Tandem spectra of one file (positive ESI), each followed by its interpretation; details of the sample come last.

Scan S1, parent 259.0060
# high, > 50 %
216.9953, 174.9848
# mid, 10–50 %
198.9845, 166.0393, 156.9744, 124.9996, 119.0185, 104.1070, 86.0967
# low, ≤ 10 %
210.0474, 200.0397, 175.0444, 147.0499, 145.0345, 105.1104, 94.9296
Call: Neutral losses: C2H2O to 216.9953, C2H4O2 to 198.9845. No formula scored well. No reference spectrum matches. CE 27.5.

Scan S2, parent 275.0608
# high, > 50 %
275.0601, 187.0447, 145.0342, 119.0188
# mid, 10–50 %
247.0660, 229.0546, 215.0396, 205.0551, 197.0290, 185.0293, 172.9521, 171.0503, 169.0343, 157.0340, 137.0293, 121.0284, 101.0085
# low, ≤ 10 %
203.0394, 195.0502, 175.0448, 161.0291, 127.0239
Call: Neutral losses: CO to 247.0660, CH2O2 to 229.0546, C2H4O2 to 215.0396. No formula scored well. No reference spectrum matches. CE 27.5.

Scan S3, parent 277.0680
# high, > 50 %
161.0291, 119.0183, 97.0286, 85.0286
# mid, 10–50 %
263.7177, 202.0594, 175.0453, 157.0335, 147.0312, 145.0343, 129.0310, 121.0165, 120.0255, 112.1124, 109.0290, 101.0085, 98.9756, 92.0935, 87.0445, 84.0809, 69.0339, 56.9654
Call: Low-mass fragments fit 97.0286 C5H5O2+, 87.0445 C4H7O2+, 85.0286 C4H5O2+, 84.0809 C5H10N+, 69.0339 C4H5O+. No formula scored well. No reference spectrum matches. CE 27.5.

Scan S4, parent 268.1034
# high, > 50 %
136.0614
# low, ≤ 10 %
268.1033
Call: [M+H]+ of C10H13N5O4, probably Adenosine, Nc1ncnc2c1ncn2C1OC(CO)C(O)C1O. CE 27.5.
Candidates for C10H13N5O4 [M+H]+, with the chance of each: 84% Adenosine, Nc1ncnc2c1ncn2C1OC(CO)C(O)C1O | 16% none of these
Annotated peaks: 268.1033: C10H14N5O4+ precursor | 136.0614: C5H6N5+ protonated adenine

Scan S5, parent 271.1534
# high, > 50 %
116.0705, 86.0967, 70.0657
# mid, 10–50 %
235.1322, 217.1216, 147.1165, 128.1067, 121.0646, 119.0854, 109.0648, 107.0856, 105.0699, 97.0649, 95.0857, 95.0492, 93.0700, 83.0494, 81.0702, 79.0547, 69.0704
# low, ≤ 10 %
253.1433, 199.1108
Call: Neutral losses: 2 H2O to 235.1322, 3 H2O to 217.1216. Low-mass fragments fit 147.1165 C11H15+, 128.1067 C7H14NO+, 121.0646 C8H9O+, 119.0854 C9H11+, 109.0648 C7H9O+, 107.0856 C8H11+, 105.0699 C8H9+, 97.0649 C6H9O+, 95.0857 C7H11+, 95.0492 C6H7O+, 93.0700 C7H9+, 86.0967 C5H12N+, 83.0494 C5H7O+, 81.0702 C6H9+, 79.0547 C6H7+, 70.0657 C4H8N+. No formula scored well. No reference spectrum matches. CE 27.5.

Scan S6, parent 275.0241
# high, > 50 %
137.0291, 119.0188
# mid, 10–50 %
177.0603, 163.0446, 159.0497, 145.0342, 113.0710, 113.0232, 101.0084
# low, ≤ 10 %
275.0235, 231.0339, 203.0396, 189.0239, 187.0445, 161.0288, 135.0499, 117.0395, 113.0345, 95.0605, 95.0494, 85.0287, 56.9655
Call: Low-mass fragments fit 95.0494 C6H7O+, 85.0287 C4H5O2+. No formula scored well. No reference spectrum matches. CE 27.5.

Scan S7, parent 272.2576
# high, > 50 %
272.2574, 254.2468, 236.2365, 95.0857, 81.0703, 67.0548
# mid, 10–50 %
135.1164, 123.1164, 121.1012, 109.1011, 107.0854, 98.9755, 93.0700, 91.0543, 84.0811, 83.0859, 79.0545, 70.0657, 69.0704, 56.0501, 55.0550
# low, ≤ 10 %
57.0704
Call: Likely formula C16H33NO2 ([M+H]+, ion C16H34NO2+). CE 27.5.
Candidates for C16H33NO2 [M+H]+, with the chance of each: 9% CCC(O)CCCCCCCC1CCC(O)C(C)N1 (in silico) | 5% CC(O)CCCCCCCCC1CCC(O)C(C)N1 (in silico) | 86% none of these
Annotated peaks: 272.2574: C16H34NO2+ precursor | 254.2468: C16H32NO+ loss of H2O | 236.2365: C16H30N+ loss of 2 H2O | 135.1164: C10H15+ | 123.1164: C9H15+ | 121.1012: C9H13+ | 109.1011: C8H13+ | 107.0854: C8H11+ | 95.0857: C7H11+ | 93.0700: C7H9+ | 91.0543: C7H7+ | 84.0811: C5H10N+ | 83.0859: C6H11+ | 81.0703: C6H9+ | 79.0545: C6H7+ | 70.0657: C4H8N+ | 69.0704: C5H9+ | 67.0548: C5H7+ | 57.0704: C4H9+ | 56.0501: C3H6N+ | 55.0550: C4H7+

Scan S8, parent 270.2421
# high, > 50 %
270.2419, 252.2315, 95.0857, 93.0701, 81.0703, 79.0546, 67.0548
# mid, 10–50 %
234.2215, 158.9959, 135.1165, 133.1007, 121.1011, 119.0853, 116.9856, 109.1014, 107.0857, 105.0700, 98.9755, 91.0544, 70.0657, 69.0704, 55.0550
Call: Likely formula C16H31NO2 ([M+H]+, ion C16H32NO2+). CE 27.5.
Annotated peaks: 270.2419: C16H32NO2+ precursor | 252.2315: C16H30NO+ loss of H2O | 234.2215: C16H28N+ loss of 2 H2O | 135.1165: C10H15+ | 133.1007: C10H13+ | 121.1011: C9H13+ | 119.0853: C9H11+ | 109.1014: C8H13+ | 107.0857: C8H11+ | 105.0700: C8H9+ | 95.0857: C7H11+ | 93.0701: C7H9+ | 91.0544: C7H7+ | 81.0703: C6H9+ | 79.0546: C6H7+ | 70.0657: C4H8N+ | 69.0704: C5H9+ | 67.0548: C5H7+ | 55.0550: C4H7+

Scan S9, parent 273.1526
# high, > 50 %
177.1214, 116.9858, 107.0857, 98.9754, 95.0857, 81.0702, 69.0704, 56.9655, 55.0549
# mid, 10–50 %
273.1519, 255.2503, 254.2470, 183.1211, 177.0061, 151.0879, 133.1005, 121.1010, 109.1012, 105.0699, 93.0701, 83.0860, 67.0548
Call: Low-mass fragments fit 121.1010 C9H13+, 109.1012 C8H13+, 107.0857 C8H11+, 95.0857 C7H11+, 93.0701 C7H9+, 83.0860 C6H11+, 81.0702 C6H9+, 69.0704 C5H9+. No formula scored well. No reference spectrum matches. CE 27.5.

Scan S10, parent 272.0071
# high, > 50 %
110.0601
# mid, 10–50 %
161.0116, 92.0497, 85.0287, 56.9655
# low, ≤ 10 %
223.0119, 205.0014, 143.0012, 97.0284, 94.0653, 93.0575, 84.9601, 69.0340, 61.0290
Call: Reads as calcium adduct ion (CaC8H10NO7+). CE 27.5.

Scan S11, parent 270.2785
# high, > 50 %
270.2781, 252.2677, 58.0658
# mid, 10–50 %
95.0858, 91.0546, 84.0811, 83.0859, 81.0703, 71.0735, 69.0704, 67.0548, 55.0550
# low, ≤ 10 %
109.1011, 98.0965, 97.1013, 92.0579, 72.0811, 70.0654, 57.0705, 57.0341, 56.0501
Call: Likely formula C17H35NO ([M+H]+, ion C17H36NO+). CE 27.5.
Annotated peaks: 270.2781: C17H36NO+ precursor | 252.2677: C17H34N+ loss of H2O | 109.1011: C8H13+ | 98.0965: C6H12N+ | 97.1013: C7H13+ | 95.0858: C7H11+ | 84.0811: C5H10N+ | 83.0859: C6H11+ | 81.0703: C6H9+ | 72.0811: C4H10N+ | 70.0654: C4H8N+ | 69.0704: C5H9+ | 67.0548: C5H7+ | 58.0658: C3H8N+ | 57.0705: C4H9+ | 57.0341: C3H5O+ | 56.0501: C3H6N+ | 55.0550: C4H7+

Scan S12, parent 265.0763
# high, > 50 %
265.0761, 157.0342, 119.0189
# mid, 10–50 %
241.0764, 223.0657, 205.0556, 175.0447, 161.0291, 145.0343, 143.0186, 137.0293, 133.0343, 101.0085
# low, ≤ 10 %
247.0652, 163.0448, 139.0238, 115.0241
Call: Neutral losses: C2H2O to 223.0657, C2H4O2 to 205.0556, C5H8O4 to 133.0343, C6H10O4 to 119.0189. No formula scored well. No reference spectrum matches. CE 27.5.

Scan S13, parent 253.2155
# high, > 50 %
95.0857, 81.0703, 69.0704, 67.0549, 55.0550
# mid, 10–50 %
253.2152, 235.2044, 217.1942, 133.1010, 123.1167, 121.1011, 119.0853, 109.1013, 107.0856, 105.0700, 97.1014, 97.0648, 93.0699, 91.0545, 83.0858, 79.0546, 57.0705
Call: Tentatively the lipid FA 16:1;O (C16H30O3, [M+H-H2O]+). CE 27.5.
Annotated peaks: 253.2152: C16H29O2+ precursor | 217.1942: C16H25+ loss of 2 H2O | 133.1010: C10H13+ | 123.1167: C9H15+ | 121.1011: C9H13+ | 119.0853: C9H11+ | 109.1013: C8H13+ | 107.0856: C8H11+ | 105.0700: C8H9+ | 97.1014: C7H13+ | 97.0648: C6H9O+ | 95.0857: C7H11+ | 93.0699: C7H9+ | 91.0545: C7H7+ | 83.0858: C6H11+ | 81.0703: C6H9+ | 79.0546: C6H7+ | 69.0704: C5H9+ | 67.0549: C5H7+ | 57.0705: C4H9+ | 55.0550: C4H7+

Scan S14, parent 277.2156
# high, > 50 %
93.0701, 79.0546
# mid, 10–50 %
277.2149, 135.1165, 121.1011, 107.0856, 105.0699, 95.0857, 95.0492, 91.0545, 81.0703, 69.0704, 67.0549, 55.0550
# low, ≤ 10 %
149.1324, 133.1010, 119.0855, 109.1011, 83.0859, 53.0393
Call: Probably FA 18:3;O, C18H30O3, as [M+H-H2O]+. CE 27.5.
Annotated peaks: 277.2149: C18H29O2+ precursor | 149.1324: C11H17+ | 135.1165: C10H15+ | 133.1010: C10H13+ | 121.1011: C9H13+ | 119.0855: C9H11+ | 109.1011: C8H13+ | 107.0856: C8H11+ | 105.0699: C8H9+ | 95.0857: C7H11+ | 95.0492: C6H7O+ | 93.0701: C7H9+ | 91.0545: C7H7+ | 83.0859: C6H11+ | 81.0703: C6H9+ | 79.0546: C6H7+ | 69.0704: C5H9+ | 67.0549: C5H7+ | 55.0550: C4H7+ | 53.0393: C4H5+

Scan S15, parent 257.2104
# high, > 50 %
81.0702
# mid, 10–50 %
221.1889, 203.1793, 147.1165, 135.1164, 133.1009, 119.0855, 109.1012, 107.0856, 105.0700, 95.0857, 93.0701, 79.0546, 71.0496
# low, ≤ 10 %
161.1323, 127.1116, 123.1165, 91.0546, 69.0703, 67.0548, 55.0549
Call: Likely formula C15H28O3 ([M+H]+, ion C15H29O3+). Likely class: Prenol lipids. CE 27.5.
Annotated peaks: 221.1889: C15H25O+ loss of 2 H2O | 203.1793: C15H23+ loss of 3 H2O | 161.1323: C12H17+ loss of C3H12O3 | 135.1164: C10H15+ | 133.1009: C10H13+ | 127.1116: C8H15O+ | 123.1165: C9H15+ | 119.0855: C9H11+ | 109.1012: C8H13+ | 107.0856: C8H11+ | 105.0700: C8H9+ | 95.0857: C7H11+ | 93.0701: C7H9+ | 91.0546: C7H7+ | 81.0702: C6H9+ | 79.0546: C6H7+ | 71.0496: C4H7O+ | 69.0703: C5H9+ | 67.0548: C5H7+ | 55.0549: C4H7+

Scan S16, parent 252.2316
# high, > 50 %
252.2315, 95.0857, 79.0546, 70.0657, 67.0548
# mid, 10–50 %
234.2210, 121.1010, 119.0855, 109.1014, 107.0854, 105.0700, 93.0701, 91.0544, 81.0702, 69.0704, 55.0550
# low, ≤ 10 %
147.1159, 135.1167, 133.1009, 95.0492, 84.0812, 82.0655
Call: Likely formula C16H29NO ([M+H]+, ion C16H30NO+). CE 27.5.
Annotated peaks: 252.2315: C16H30NO+ precursor | 234.2210: C16H28N+ loss of H2O | 135.1167: C10H15+ | 133.1009: C10H13+ | 121.1010: C9H13+ | 119.0855: C9H11+ | 109.1014: C8H13+ | 107.0854: C8H11+ | 105.0700: C8H9+ | 95.0857: C7H11+ | 95.0492: C6H7O+ | 93.0701: C7H9+ | 91.0544: C7H7+ | 84.0812: C5H10N+ | 82.0655: C5H8N+ | 81.0702: C6H9+ | 79.0546: C6H7+ | 70.0657: C4H8N+ | 69.0704: C5H9+ | 67.0548: C5H7+ | 55.0550: C4H7+

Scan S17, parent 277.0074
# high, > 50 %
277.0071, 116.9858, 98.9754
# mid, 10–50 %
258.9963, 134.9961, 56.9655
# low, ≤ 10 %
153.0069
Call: Reads as calcium adduct ion (CaC4H13O11+). CE 27.5.

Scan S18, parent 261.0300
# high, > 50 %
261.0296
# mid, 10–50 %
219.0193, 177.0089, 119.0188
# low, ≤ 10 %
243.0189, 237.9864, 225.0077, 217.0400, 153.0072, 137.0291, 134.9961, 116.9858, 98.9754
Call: Neutral losses: H2O to 243.0189, C2H2O to 219.0193, CO2 to 217.0400. No formula scored well. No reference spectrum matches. CE 27.5.

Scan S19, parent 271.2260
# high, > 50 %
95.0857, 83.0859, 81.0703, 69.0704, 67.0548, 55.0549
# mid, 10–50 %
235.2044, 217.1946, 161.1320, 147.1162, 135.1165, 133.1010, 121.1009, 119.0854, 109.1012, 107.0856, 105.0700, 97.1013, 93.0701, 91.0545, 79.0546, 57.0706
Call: Ion formula C16H31O3+; adduct and structure open. Likely class: Fatty Acyls. CE 27.5.
Annotated peaks: 217.1946: C16H25+ loss of 3 H2O | 147.1162: C11H15+ | 135.1165: C10H15+ | 133.1010: C10H13+ | 121.1009: C9H13+ | 119.0854: C9H11+ | 109.1012: C8H13+ | 107.0856: C8H11+ | 105.0700: C8H9+ | 97.1013: C7H13+ | 95.0857: C7H11+ | 93.0701: C7H9+ | 91.0545: C7H7+ | 83.0859: C6H11+ | 81.0703: C6H9+ | 79.0546: C6H7+ | 69.0704: C5H9+ | 67.0548: C5H7+ | 57.0706: C4H9+ | 55.0549: C4H7+

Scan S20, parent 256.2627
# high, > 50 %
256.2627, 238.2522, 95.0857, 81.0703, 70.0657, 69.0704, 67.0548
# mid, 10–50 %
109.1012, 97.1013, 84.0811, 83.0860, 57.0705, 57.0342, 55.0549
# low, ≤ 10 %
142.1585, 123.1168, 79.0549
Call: Ion formula C16H34NO+; adduct and structure open. CE 27.5.
Candidates for C16H33NO [M+H]+, with the chance of each: 30% 2-aminohexadec-3-en-1-ol, CCCCCCCCCCCCC=CC(N)CO | 14% 1-aminohexadecan-2-one, CCCCCCCCCCCCCCC(=O)CN | 56% none of these
Annotated peaks: 256.2627: C16H34NO+ precursor | 238.2522: C16H32N+ loss of H2O | 142.1585: C9H20N+ | 123.1168: C9H15+ | 109.1012: C8H13+ | 97.1013: C7H13+ | 95.0857: C7H11+ | 84.0811: C5H10N+ | 83.0860: C6H11+ | 81.0703: C6H9+ | 79.0549: C6H7+ | 70.0657: C4H8N+ | 69.0704: C5H9+ | 67.0548: C5H7+ | 57.0705: C4H9+ | 57.0342: C3H5O+ | 55.0549: C4H7+

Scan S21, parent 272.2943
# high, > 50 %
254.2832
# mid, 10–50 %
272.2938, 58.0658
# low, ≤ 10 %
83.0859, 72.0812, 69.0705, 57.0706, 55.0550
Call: Tentatively the lipid SPB 17:0;O (C17H37NO, [M+H]+). CE 27.5.
Annotated peaks: 272.2938: C17H38NO+ precursor | 254.2832: C17H36N+ loss of H2O | 83.0859: C6H11+ | 72.0812: C4H10N+ | 69.0705: C5H9+ | 58.0658: C3H8N+ | 57.0706: C4H9+ | 55.0550: C4H7+

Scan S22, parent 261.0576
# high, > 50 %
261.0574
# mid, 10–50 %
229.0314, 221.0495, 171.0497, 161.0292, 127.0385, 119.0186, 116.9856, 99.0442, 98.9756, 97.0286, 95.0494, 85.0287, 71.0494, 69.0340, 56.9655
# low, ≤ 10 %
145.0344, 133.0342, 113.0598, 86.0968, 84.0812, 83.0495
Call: Neutral losses: CH4O to 229.0314. Low-mass fragments fit 99.0442 C5H7O2+, 97.0286 C5H5O2+, 95.0494 C6H7O+, 85.0287 C4H5O2+, 83.0495 C5H7O+, 71.0494 C4H7O+. No formula scored well. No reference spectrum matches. CE 27.5.

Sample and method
Species named by the depositors: Nerium oleander
Mass spectrometer: Q Exactive
Project: Reference metabolome of Nerium oleander, several tissues, redundant spectra removed
